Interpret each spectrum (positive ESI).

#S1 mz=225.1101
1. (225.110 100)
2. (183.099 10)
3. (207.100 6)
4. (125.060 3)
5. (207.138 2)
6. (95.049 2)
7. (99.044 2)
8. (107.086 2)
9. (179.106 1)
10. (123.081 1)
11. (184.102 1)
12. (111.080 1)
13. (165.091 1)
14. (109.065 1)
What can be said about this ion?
Ion C10H18NaO4+, likely [M+Na]+ of C10H18O4; structure open. A better scan would help confirm this. (p = 0.77). Observed at 63 s.
Peak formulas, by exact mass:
225.110 C10H18NaO4+ (precursor)
207.100 C10H16NaO3+ (H2O lost)
183.099 C8H16NaO3+ (C2H2O lost)
165.091 C10H13O2+ (H5NaO2 lost)
125.060 C7H9O2+
111.080 C7H11O+
109.065 C7H9O+
107.086 C8H11+
99.044 C5H7O2+
95.049 C6H7O+

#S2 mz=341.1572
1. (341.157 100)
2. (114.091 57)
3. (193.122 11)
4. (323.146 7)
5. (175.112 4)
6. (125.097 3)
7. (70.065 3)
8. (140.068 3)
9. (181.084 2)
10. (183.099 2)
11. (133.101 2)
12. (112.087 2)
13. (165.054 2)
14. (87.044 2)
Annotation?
Neutral losses: H2O to 323.146. Fragments with one fitting formula: 70.065 C4H8N+. Observed at 67 s.

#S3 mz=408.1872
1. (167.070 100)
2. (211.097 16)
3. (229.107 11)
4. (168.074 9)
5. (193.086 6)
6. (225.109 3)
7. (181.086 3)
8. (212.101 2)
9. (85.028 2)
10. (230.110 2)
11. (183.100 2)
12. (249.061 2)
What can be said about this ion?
Tentatively COc1cc(CC(O)CO)cc(OC)c1OC1OC(CO)C(O)C(O)C1O or a related isomer (C17H26O10, [M+NH4]+). (p = 0.53). Observed at 59 s.
Ranked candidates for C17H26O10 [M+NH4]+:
0.53 COc1cc(CC(O)CO)cc(OC)c1OC1OC(CO)C(O)C(O)C1O
0.10 Todatriol glucoside, COc1cc(CC(O)COC2OC(CO)C(O)C(O)C2O)cc(O)c1OC
0.06 COc1cc(CC(O)COC2OC(CO)C(O)C(O)C2O)cc(OC)c1O
0.31 none of these
Peak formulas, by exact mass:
229.107 C11H17O5+
211.097 C11H15O4+
193.086 C11H13O3+
167.070 C9H11O3+

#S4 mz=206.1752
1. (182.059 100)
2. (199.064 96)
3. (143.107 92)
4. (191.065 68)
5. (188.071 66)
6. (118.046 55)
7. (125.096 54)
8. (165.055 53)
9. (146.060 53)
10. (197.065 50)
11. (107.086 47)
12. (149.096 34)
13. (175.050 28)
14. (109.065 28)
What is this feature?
Ion C10H24NO3+, likely [M+NH4]+ of C10H20O3; structure open. Much of the strong signal is not assigned to this ion. Observed at 59 s.

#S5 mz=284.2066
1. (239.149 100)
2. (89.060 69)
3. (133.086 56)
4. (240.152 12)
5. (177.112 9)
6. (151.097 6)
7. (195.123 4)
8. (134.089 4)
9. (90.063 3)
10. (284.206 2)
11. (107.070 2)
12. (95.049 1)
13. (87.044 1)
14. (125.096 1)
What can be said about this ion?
Tentatively 3,6,9,12,15-Pentaoxaheptadecan-1-ol, CCOCCOCCOCCOCCOCCO (C12H26O6, [M+NH4]+). (p = 0.55). Observed at 63 s.
Ranked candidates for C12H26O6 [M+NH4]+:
0.55 3,6,9,12,15-Pentaoxaheptadecan-1-ol, CCOCCOCCOCCOCCOCCO
0.45 none of these
Peak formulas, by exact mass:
284.206 C12H30NO6+ (precursor)
239.149 C10H23O6+ (C2H7N lost)
195.123 C8H19O5+ (C4H11NO lost)
151.097 C6H15O4+
133.086 C6H13O3+
89.060 C4H9O2+

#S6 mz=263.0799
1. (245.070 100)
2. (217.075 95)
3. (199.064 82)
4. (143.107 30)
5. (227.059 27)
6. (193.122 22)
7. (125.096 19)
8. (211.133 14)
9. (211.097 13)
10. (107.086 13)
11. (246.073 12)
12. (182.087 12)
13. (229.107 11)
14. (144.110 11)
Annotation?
Formula candidates: C9H21KO4P+, score 0.73; C10H16ClN2O4+, score 0.11. Top candidate: [M+K]+ of C9H21O4P. Under C9H21KO4P+: fragment formulas: 245.070 C9H19KO3P+, 107.086 C8H11+. Neutral losses: H2O to 245.070, 2 H2O to 227.059, CH2O2 to 217.075, CH2O2 + H2O to 199.064. Observed at 61 s.

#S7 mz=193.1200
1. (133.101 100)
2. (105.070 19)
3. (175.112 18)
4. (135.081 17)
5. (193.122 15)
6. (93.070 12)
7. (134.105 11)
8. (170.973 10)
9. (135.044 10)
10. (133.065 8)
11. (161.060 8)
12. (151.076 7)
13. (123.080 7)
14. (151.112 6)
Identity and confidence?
Ion C12H17O2+, likely [M+H]+ of C12H16O2; structure open. (p = 0.70). Observed at 68 s.
Peak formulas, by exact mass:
193.122 C12H17O2+ (precursor)
175.112 C12H15O+ (H2O lost)
151.112 C10H15O+ (C2H2O lost)
151.076 C9H11O2+ (C3H6 lost)
135.081 C9H11O+ (C3H6O lost)
135.044 C8H7O2+ (C4H10 lost)
133.101 C10H13+ (C2H4O2 lost)
133.065 C9H9O+ (C3H8O lost)
105.070 C8H9+ (C4H8O2 lost)
93.070 C7H9+

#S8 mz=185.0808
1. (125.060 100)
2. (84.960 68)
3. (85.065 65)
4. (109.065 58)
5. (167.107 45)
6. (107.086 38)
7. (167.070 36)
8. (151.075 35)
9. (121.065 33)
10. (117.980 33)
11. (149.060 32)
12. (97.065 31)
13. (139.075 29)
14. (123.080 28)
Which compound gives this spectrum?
Ion C9H13O4+, likely [M+H]+ of C9H12O4; structure open. (p = 0.79). Observed at 69 s.
Peak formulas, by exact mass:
167.070 C9H11O3+ (H2O lost)
149.060 C9H9O2+ (2 H2O lost)
139.075 C8H11O2+ (CH2O2 lost)
125.060 C7H9O2+ (C2H4O2 lost)
121.065 C8H9O+ (CH2O2 + H2O lost)
109.065 C7H9O+ (C2H4O3 lost)
107.086 C8H11+ (CH2O4 lost)
97.065 C6H9O+ (C3H4O3 lost)
85.065 C5H9O+

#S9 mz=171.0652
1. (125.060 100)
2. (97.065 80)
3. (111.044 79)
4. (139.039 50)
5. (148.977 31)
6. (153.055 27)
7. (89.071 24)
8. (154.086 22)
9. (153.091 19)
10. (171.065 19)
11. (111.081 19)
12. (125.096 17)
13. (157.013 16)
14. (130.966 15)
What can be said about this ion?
Ion C8H11O4+, likely [M+H]+ of C8H10O4; structure open. (p = 0.86). Observed at 58 s.
Peak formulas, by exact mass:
171.065 C8H11O4+ (precursor)
153.055 C8H9O3+ (H2O lost)
139.039 C7H7O3+ (CH4O lost)
125.060 C7H9O2+ (CH2O2 lost)
111.044 C6H7O2+ (C2H4O2 lost)
97.065 C6H9O+ (C2H2O3 lost)

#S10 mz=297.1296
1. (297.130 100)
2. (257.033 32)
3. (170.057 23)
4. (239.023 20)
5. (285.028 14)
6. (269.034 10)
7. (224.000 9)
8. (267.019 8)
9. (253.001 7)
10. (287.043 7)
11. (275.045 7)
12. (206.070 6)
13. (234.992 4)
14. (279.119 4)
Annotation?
Neutral losses: H2O to 279.119. Observed at 58 s.

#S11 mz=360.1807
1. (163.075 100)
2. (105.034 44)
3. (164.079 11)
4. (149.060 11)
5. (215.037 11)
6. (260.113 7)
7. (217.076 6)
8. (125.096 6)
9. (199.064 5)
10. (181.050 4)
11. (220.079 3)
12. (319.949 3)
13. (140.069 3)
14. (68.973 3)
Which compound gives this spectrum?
Tentatively Di(propylene glycol) dibenzoate, CC(COCC(C)OC(=O)c1ccccc1)OC(=O)c1ccccc1 (C20H22O5, [M+NH4]+). Likely class: Benzene and substituted derivatives. (p = 0.60). Observed at 58 s.
Ranked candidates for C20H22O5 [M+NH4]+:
0.60 Di(propylene glycol) dibenzoate, CC(COCC(C)OC(=O)c1ccccc1)OC(=O)c1ccccc1
0.14 2-(2-benzoyloxypropoxy)propyl benzoate, CC(COC(=O)c1ccccc1)OCC(C)OC(=O)c1ccccc1
0.06 2-(1-benzoyloxypropan-2-yloxy)propyl benzoate, CC(COC(=O)c1ccccc1)OC(C)COC(=O)c1ccccc1
0.04 3-(3-benzoyloxypropoxy)propyl benzoate, O=C(OCCCOCCCOC(=O)c1ccccc1)c1ccccc1
0.16 none of these
Peak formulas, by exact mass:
181.050 C9H9O4+
163.075 C10H11O2+
149.060 C9H9O2+
105.034 C7H5O+

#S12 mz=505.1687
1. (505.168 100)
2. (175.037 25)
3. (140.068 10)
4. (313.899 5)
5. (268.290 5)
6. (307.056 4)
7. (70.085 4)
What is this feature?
The ion is C23H30NaO11+. A better scan would help confirm this. Observed at 66 s.

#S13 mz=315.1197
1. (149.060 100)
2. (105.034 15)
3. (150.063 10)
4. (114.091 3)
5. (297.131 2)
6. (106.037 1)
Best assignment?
Formula candidates: C13H19N2O7+, score 0.16. Observed at 63 s.

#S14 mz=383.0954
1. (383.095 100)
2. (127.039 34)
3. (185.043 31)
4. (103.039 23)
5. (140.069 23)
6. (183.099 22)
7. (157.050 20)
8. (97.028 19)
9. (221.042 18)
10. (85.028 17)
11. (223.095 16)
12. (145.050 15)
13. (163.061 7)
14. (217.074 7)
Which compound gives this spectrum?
Neutral losses: C6H10O5 to 221.042. Fragments with one fitting formula: 103.039 C4H7O3+, 85.028 C4H5O2+. Observed at 64 s.

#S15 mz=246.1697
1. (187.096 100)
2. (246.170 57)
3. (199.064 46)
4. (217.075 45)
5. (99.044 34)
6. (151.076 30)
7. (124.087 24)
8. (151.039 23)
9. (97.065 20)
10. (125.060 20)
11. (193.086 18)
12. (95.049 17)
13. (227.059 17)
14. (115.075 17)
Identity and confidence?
Ion C12H24NO4+, likely [M]+ of C12H24NO4; structure open. (p = 0.76). Observed at 67 s.
Ranked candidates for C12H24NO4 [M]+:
0.12 2-(6-carboxyhexanoyloxy)ethyl-trimethylazanium, C[N+](C)(C)CCOC(=O)CCCCCC(=O)O (in silico)
0.88 none of these
Peak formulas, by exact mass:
246.170 C12H24NO4+ (precursor)
187.096 C9H15O4+ (C3H9N lost)
151.076 C9H11O2+ (C3H13NO2 lost)
125.060 C7H9O2+
115.075 C6H11O2+
99.044 C5H7O2+
97.065 C6H9O+
95.049 C6H7O+

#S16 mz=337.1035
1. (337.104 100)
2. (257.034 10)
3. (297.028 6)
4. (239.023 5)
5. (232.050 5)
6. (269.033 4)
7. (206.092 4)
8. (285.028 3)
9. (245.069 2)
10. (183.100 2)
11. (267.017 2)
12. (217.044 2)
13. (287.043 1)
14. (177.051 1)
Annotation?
Ion formula probably C18H18NaO5+. A better scan would help confirm this. Observed at 58 s.

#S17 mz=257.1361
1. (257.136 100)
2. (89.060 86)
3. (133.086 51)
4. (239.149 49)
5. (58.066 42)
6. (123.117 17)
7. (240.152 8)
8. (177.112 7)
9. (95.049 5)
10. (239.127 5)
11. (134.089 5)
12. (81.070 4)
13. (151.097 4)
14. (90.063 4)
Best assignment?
Fragments with one fitting formula: 89.060 C4H9O2+, 81.070 C6H9+, 58.066 C3H8N+. Observed at 62 s.

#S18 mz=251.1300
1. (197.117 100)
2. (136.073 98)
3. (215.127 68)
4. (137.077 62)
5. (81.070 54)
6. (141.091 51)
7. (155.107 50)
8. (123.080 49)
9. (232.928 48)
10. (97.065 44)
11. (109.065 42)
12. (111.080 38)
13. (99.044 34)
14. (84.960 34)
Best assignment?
Fragments with one fitting formula: 81.070 C6H9+. Observed at 67 s.

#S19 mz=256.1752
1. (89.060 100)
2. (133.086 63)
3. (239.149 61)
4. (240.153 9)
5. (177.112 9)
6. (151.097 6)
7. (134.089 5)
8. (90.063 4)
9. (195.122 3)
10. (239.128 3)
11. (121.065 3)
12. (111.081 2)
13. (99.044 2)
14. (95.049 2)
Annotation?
[M+NH4]+ of C10H22O6, probably pentaethylene glycol, OCCOCCOCCOCCOCCO. (p = 0.90). Observed at 63 s.
Ranked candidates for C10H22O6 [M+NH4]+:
0.90 pentaethylene glycol, OCCOCCOCCOCCOCCO
0.10 none of these
Peak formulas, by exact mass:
239.149 C10H23O6+ (NH3 lost)
177.112 C8H17O4+ (C2H9NO2 lost)
151.097 C6H15O4+
133.086 C6H13O3+
89.060 C4H9O2+

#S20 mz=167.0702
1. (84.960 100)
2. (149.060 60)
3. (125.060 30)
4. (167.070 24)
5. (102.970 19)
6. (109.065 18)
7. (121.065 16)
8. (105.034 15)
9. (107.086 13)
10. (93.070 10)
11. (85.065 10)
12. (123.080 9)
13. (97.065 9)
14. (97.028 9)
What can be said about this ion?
Ion C9H11O3+, likely [M+H]+ of C9H10O3; structure open. (p = 0.85). Observed at 67 s.
Ranked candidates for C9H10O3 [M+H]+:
0.06 3-phenyllactic acid, O=C(O)C(O)Cc1ccccc1
0.04 3-[5-(hydroxymethyl)furan-2-yl]-2-methylprop-2-enal, CC(C=O)=Cc1ccc(CO)o1
0.90 none of these
Peak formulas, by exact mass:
167.070 C9H11O3+ (precursor)
149.060 C9H9O2+ (H2O lost)
125.060 C7H9O2+ (C2H2O lost)
121.065 C8H9O+ (CH2O2 lost)
109.065 C7H9O+ (C2H2O2 lost)
105.034 C7H5O+ (C2H6O2 lost)
97.065 C6H9O+ (C3H2O2 lost)
97.028 C5H5O2+ (C4H6O lost)
93.070 C7H9+ (C2H2O3 lost)
85.065 C5H9O+ (C4H2O2 lost)

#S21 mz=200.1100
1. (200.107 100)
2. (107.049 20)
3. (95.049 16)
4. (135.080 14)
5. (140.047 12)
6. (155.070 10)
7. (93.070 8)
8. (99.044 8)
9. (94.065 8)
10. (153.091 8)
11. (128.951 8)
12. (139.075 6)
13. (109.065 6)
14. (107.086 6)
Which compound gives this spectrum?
Formula candidates: C10H18NOS+, score 0.27. Fragments with one fitting formula: 107.086 C8H11+, 94.065 C6H8N+, 93.070 C7H9+. Observed at 68 s.

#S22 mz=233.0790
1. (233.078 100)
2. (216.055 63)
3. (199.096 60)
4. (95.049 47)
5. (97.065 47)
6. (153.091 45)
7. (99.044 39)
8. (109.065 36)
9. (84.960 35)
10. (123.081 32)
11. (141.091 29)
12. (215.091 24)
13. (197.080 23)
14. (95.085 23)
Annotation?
Ion formula probably C11H14NaO4+. A better scan would help confirm this. (p = 0.87). Observed at 68 s.
Peak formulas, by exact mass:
233.078 C11H14NaO4+ (precursor)
197.080 C10H13O4+ (CHNa lost)
153.091 C9H13O2+ (C2HNaO2 lost)
141.091 C8H13O2+ (C3HNaO2 lost)
109.065 C7H9O+
99.044 C5H7O2+
97.065 C6H9O+
95.085 C7H11+
95.049 C6H7O+

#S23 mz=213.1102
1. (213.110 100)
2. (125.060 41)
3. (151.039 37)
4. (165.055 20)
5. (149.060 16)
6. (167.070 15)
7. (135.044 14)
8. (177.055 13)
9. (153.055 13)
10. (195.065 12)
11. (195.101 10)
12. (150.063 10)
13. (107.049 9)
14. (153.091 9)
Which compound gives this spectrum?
Ion formula probably C9H18NaO4+. This spectrum alone may not be enough to confirm it. Observed at 64 s.

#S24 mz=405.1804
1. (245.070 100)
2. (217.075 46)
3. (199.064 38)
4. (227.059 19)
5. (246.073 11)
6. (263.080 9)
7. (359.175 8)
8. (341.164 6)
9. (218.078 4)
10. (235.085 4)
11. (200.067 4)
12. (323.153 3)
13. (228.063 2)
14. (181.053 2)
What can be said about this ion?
Formula candidates: C16H29N4O6S+, score 0.25. Observed at 61 s.

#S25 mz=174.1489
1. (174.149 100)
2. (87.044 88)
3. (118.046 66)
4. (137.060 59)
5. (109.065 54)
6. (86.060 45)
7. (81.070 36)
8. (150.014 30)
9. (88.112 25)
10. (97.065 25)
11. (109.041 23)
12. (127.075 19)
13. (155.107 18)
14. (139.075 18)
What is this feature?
Ion C9H20NO2+, likely [M+H]+ of C9H19NO2; structure open. Observed at 65 s.

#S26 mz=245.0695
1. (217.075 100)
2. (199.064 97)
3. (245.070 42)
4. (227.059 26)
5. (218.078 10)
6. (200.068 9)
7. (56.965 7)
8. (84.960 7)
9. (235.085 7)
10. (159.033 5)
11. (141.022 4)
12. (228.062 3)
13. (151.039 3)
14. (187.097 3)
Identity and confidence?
Reads as metal adduct ion. (p = 0.85). Observed at 60 s.

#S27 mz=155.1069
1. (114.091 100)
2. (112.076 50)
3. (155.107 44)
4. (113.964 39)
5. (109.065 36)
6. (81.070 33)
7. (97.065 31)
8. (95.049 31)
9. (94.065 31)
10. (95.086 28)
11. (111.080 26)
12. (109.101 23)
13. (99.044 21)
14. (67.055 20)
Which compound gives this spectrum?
Ion C9H15O2+, likely [M+H]+ of C9H14O2; structure open. (p = 0.72). Observed at 66 s.
Peak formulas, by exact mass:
155.107 C9H15O2+ (precursor)
111.080 C7H11O+ (C2H4O lost)
109.101 C8H13+ (CH2O2 lost)
109.065 C7H9O+ (C2H6O lost)
99.044 C5H7O2+ (C4H8 lost)
97.065 C6H9O+ (C3H6O lost)
95.086 C7H11+ (C2H4O2 lost)
95.049 C6H7O+ (C3H8O lost)
81.070 C6H9+ (C3H6O2 lost)
67.055 C5H7+ (C4H8O2 lost)

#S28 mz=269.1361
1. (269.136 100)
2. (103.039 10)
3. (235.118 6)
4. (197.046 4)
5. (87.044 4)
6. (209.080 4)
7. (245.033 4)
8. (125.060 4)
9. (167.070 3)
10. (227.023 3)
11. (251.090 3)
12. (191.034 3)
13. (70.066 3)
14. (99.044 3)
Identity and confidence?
Fragments with one fitting formula: 103.039 C4H7O3+, 87.044 C4H7O2+, 70.066 C4H8N+. Observed at 58 s.

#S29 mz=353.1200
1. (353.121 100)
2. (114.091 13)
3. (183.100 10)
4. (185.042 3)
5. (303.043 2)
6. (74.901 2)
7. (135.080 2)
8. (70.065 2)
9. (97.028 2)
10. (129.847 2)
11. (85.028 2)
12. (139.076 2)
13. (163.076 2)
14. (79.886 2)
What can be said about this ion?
Fragments with one fitting formula: 85.028 C4H5O2+, 70.065 C4H8N+. Observed at 65 s.

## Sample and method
Species: Homo sapiens
Acquired on: Q Exactive
Run details: time: day 5; extract: ethanol-water (9:1); method: C18 reverse phase, positive ESI, Q Exactive; material: arm skin swab
